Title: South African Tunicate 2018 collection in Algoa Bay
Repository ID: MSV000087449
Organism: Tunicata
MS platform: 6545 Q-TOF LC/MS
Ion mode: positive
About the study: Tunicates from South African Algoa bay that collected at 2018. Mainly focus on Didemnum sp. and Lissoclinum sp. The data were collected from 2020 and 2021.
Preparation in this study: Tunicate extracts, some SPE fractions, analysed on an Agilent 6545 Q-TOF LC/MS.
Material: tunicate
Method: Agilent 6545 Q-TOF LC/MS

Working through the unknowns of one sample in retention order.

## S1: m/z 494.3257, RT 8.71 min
57.0324 122
57.0692 260 C4H9+
58.0733 142
71.0840 212
86.0954 999 C5H12N+
104.1062 116 C5H14NO+
105.0331 139 C7H5O+
109.0628 181
110.0604 150 C6H8NO+
122.1039 125
124.9977 638
161.1171 150 C8H17O3+
184.0727 194 C5H15NO4P+
242.1852 125
ID: Tentatively the lipid LPC 16:1 (C24H48NO7P, [M+H]+).

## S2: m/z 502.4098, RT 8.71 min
55.0532 253 C4H7+
57.0330 490 C3H5O+
57.0698 739 C4H9+
69.0694 268 C5H9+
71.0865 222
81.0687 376
83.0832 630
85.1002 999 C6H13+
95.0850 852 C7H11+
109.1004 796 C8H13+
146.0660 292
152.1510 252
172.0743 315
207.1120 231
ID: Best ion formula, uncertain: C28H56NO6+.

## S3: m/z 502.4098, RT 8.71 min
55.0187 204 C3H3O+
55.0544 334 C4H7+
57.0329 286 C3H5O+
57.0699 999 C4H9+
59.0422 166
67.0540 716 C5H7+
69.0680 186
71.0485 375 C4H7O+
81.0689 317 C6H9+
94.0396 250
97.0628 208
109.1004 426 C8H13+
167.1010 169
196.1074 203
ID: Best ion formula, uncertain: C28H56NO6+.

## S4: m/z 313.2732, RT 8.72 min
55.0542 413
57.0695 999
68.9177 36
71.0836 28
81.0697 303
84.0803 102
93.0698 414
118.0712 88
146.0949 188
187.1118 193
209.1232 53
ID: Small ions: 93.0698 C7H9+, 84.0803 C5H10N+, 81.0697 C6H9+, 57.0695 C4H9+, 55.0542 C4H7+.

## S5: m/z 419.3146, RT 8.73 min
57.0700 993 C4H9+
71.0850 999 C5H11+
85.1007 695 C6H13+
97.0630 335
97.1020 445 C7H13+
114.0542 183
117.0534 360
141.1601 154
149.0218 764
169.0822 399
181.0721 140
255.2284 161
331.3417 182
389.3036 161 C25H41O3+ (loss of CH2O)
ID: Tentatively Maxacalcitol, C=C1C(=CC=C2CCCC3(C)C2CCC3C(C)OCCC(C)(C)O)CC(O)CC1O or a related isomer (C26H42O4, [M+H]+). Likely class: Benzene and substituted derivatives.
Possible structures for C26H42O4 [M+H]+ (probability): 0.43 Maxacalcitol, C=C1C(=CC=C2CCCC3(C)C2CCC3C(C)OCCC(C)(C)O)CC(O)CC1O | 0.09 Diisononyl phthalate, CC(C)CCCCCCOC(=O)c1ccccc1C(=O)OCCCCCCC(C)C | 0.06 Octyl decyl phthalate, CCCCCCCCCCOC(=O)c1ccccc1C(=O)OCCCCCCCC | 0.03 Dinonyl phthalate, CCCCCCCCCOC(=O)c1ccccc1C(=O)OCCCCCCCCC | 0.39 other

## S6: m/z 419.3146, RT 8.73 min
57.0701 999 C4H9+
67.0542 190 C5H7+
71.0860 314 C5H11+
83.0858 266 C6H11+
93.0672 218
108.0777 84
143.0848 384 C11H11+
149.0203 537
150.0314 47
220.0985 123
245.0796 29
ID: Ion C26H43O4+, likely [M+H]+ of C26H42O4; structure open. Likely class: Benzene and substituted derivatives.
Possible structures for C26H42O4 [M+H]+ (probability): 0.16 Diisononyl phthalate, CC(C)CCCCCCOC(=O)c1ccccc1C(=O)OCCCCCCC(C)C | 0.06 Bis(3,5,5-trimethylhexyl) phthalate, CC(CCOC(=O)c1ccccc1C(=O)OCCC(C)CC(C)(C)C)CC(C)(C)C | 0.04 CC(C)CCCCCCCOC(=O)c1ccccc1C(=O)OCCCCCC(C)C | 0.04 bis(4,6-dimethylheptyl) benzene-1,2-dicarboxylate, CC(C)CC(C)CCCOC(=O)c1ccccc1C(=O)OCCCC(C)CC(C)C | 0.04 bis(2,6-dimethylheptyl) benzene-1,2-dicarboxylate, CC(C)CCCC(C)COC(=O)c1ccccc1C(=O)OCC(C)CCCC(C)C | 0.66 other

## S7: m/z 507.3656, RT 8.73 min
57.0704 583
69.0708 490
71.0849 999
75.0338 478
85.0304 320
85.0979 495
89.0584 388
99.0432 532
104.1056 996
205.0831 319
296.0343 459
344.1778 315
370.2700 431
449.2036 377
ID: Best ion formula, uncertain: C28H52NaO6+. Some main peaks are unassigned, so the spectrum may be mixed.

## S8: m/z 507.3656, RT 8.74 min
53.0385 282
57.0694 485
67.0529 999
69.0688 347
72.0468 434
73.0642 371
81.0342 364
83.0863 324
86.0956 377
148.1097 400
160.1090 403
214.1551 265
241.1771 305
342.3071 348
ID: Small ions: 86.0956 C5H12N+, 83.0863 C6H11+, 81.0342 C5H5O+, 57.0694 C4H9+, 53.0385 C4H5+.

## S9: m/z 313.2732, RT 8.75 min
57.0328 410 C3H5O+
57.0695 999 C4H9+
71.0837 299
81.0703 456 C6H9+
85.1004 494 C6H13+
86.1041 170
91.0541 226 C7H7+
95.0845 560
96.0793 241
111.1190 310
161.0390 320
171.1161 171
177.0900 113
313.2713 183 C19H37O3+ (precursor)
ID: The ion is C19H37O3+. Likely class: Glycerolipids.

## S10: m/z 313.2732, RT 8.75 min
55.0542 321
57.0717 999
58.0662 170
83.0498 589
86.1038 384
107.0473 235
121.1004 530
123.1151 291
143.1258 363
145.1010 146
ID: Best ion formula, uncertain: C19H37O3+. Some main peaks are unassigned, so the spectrum may be mixed.

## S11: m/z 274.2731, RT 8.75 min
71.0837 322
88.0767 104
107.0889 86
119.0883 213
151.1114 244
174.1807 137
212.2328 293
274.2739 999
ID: Best ion formula, uncertain: C16H36NO2+.

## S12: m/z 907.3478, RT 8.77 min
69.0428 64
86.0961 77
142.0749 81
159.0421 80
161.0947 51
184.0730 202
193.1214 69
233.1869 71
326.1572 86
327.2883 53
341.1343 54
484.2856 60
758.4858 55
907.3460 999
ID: Small ions: 86.0961 C5H12N+.

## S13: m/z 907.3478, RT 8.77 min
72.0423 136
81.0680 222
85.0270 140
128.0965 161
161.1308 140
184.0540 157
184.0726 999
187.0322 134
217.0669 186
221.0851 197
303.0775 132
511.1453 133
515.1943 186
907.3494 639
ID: Unknown.

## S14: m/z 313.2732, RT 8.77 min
57.0345 205
57.0690 441 C4H9+
58.0760 322
59.0483 429 C3H7O+
71.0845 999 C5H11+
85.1015 316 C6H13+
97.1003 418 C7H13+
117.0917 310 C6H13O2+ (loss of C13H24O)
135.1138 217
171.0867 193
187.1105 112
211.1454 178
267.2084 195
269.1864 366
ID: Best ion formula, uncertain: C19H37O3+.

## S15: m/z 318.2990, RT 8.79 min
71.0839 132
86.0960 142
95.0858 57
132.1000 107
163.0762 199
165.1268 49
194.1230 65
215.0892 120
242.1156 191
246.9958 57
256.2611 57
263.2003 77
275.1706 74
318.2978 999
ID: Small ions: 95.0858 C7H11+, 86.0960 C5H12N+.

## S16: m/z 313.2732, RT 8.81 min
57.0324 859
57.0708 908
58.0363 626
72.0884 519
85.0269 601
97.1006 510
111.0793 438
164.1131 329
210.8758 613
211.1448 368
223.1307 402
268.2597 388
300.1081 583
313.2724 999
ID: Best ion formula, uncertain: C19H37O3+. This scan alone may not settle the call.

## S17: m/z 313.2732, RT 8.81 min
55.0532 768 C4H7+
55.0754 30
57.0692 773 C4H9+
71.0843 535
85.0656 976 C5H9O+
93.0695 999 C7H9+
117.0669 479
141.0689 511
147.0793 264
181.0998 279
197.1320 860
ID: Best ion formula, uncertain: C19H37O3+.

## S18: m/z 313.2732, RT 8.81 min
55.0178 707 C3H3O+
55.0549 287 C4H7+
57.0694 839 C4H9+
65.0367 584
67.0534 231 C5H7+
69.0694 999 C5H9+
71.0846 696 C5H11+
77.0396 206
82.0729 714
91.0543 331 C7H7+
130.0625 420
134.1017 103
141.0672 429
153.0656 709
ID: Ion C19H37O3+, likely [M+H]+ of C19H36O3; structure open.
Possible structures for C19H36O3 [M+H]+ (probability): 0.04 Octadecanoic acid, 8-oxo-, methyl ester, CCCCCCCCCCC(=O)CCCCCCC(=O)OC | 0.04 CCCCCCCCC1OC1CCCCCCCC(=O)OC | 0.03 Methyl 5-oxooctadecanoate, CCCCCCCCCCCCCC(=O)CCCC(=O)OC | 0.89 other

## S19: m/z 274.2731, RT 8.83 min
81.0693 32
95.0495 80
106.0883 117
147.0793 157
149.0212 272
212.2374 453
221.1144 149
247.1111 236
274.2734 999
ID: Best ion formula, uncertain: C16H36NO2+.

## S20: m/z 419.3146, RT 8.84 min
57.0694 333 C4H9+
71.0861 713 C5H11+
85.1009 269 C6H13+
95.0492 197 C6H7O+
97.1014 184 C7H13+
111.0421 124
149.0229 999 C8H5O3+
171.1350 712
181.1181 176
193.1053 102
195.1218 290
261.1074 99
320.1526 77
357.2510 108
ID: Ion C26H43O4+, likely [M+H]+ of C26H42O4; structure open. Likely class: Benzene and substituted derivatives. This scan alone may not settle the call.

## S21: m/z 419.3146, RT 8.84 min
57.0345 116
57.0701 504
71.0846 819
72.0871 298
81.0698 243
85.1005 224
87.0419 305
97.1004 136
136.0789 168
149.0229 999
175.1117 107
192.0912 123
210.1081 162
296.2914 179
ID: Formula candidates: C26H43O4+ (55% of fragment height). Under C26H43O4+: assigned ions: 175.1117 C12H15O+, 149.0229 C8H5O3+, 97.1004 C7H13+, 85.1005 C6H13+, 81.0698 C6H9+, 71.0846 C5H11+, 57.0701 C4H9+. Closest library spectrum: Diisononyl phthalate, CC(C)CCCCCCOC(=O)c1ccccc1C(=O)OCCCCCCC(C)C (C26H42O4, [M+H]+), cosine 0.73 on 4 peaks; too weak to name it.

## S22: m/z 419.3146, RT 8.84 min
55.0188 240 C3H3O+
55.0534 999 C4H7+
57.0692 361 C4H9+
65.0395 551 C5H5+
69.0335 499 C4H5O+
69.0712 219
79.0565 163
87.0438 433 C4H7O2+
95.0840 191
119.0850 197 C9H11+
120.0852 574
121.0242 340
128.0591 579
149.0245 316
ID: Ion C26H43O4+, likely [M+H]+ of C26H42O4; structure open. Likely class: Benzene and substituted derivatives. This scan alone may not settle the call.
Possible structures for C26H42O4 [M+H]+ (probability): 0.19 Diisononyl phthalate, CC(C)CCCCCCOC(=O)c1ccccc1C(=O)OCCCCCCC(C)C | 0.05 Octyl decyl phthalate, CCCCCCCCCCOC(=O)c1ccccc1C(=O)OCCCCCCCC | 0.04 Dinonyl phthalate, CCCCCCCCCOC(=O)c1ccccc1C(=O)OCCCCCCCCC | 0.03 CC(C)CCCCCCCOC(=O)c1ccccc1C(=O)OCCCCCC(C)C | 0.69 other

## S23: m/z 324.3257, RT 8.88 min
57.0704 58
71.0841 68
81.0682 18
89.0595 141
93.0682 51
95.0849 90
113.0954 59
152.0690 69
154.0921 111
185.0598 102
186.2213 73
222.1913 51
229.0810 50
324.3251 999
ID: Best ion formula, uncertain: C21H42NO+. This scan alone may not settle the call.

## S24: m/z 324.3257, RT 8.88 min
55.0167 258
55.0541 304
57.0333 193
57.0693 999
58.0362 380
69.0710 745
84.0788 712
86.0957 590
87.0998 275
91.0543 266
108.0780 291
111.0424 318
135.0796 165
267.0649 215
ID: Best ion formula, uncertain: C21H42NO+.

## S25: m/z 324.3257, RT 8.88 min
53.0377 246 C4H5+
55.0548 97 C4H7+
57.0347 212
57.0695 403 C4H9+
69.0684 408
71.0854 294 C5H11+
74.0948 193
77.0377 308 C6H5+
85.0864 33
86.0954 999 C5H12N+
114.0876 245
135.0127 406
143.0855 282
ID: Best ion formula, uncertain: C21H42NO+. This scan alone may not settle the call.

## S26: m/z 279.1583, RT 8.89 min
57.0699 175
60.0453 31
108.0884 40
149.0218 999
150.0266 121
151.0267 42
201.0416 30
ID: The ion is C16H23O4+. This scan alone may not settle the call. Some main peaks are unassigned, so the spectrum may be mixed.

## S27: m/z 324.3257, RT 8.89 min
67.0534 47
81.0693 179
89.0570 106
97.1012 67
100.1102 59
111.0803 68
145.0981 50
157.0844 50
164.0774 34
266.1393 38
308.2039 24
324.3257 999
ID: Best ion formula, uncertain: C21H42NO+.

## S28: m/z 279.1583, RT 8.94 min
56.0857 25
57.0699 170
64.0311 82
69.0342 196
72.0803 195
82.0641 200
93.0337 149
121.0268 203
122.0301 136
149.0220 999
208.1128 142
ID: Ion C16H23O4+, likely [M+H]+ of C16H22O4; structure open.

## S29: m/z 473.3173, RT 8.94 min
57.0699 999 C4H9+
81.0330 190
89.0566 194
106.1136 106
133.1004 89 C10H13+
184.0851 81
231.0569 205
249.0658 779
250.0684 141
305.1288 929 C17H22O3P+ (loss of C12H24)
306.1335 242
307.1351 161
362.2878 160
362.3265 89
ID: Ion C29H46O3P+, likely [M+H]+ of C29H45O3P; structure open. Likely class: Benzene and substituted derivatives. This scan alone may not settle the call.
Possible structures for C29H45O3P [M+H]+ (probability): 0.23 CC(C)(C)c1ccc(OP(C)(=O)Oc2ccc(C(C)(C)C)cc2C(C)(C)C)c(C(C)(C)C)c1 | 0.16 bis(2,4-ditert-butylphenyl) methyl phosphite, COP(Oc1ccc(C(C)(C)C)cc1C(C)(C)C)Oc1ccc(C(C)(C)C)cc1C(C)(C)C | 0.05 Cc1cc(C(C)(C)C)c(OP(O)Oc2ccc(C(C)(C)C)cc2C(C)(C)C)c(C(C)(C)C)c1 | 0.56 other
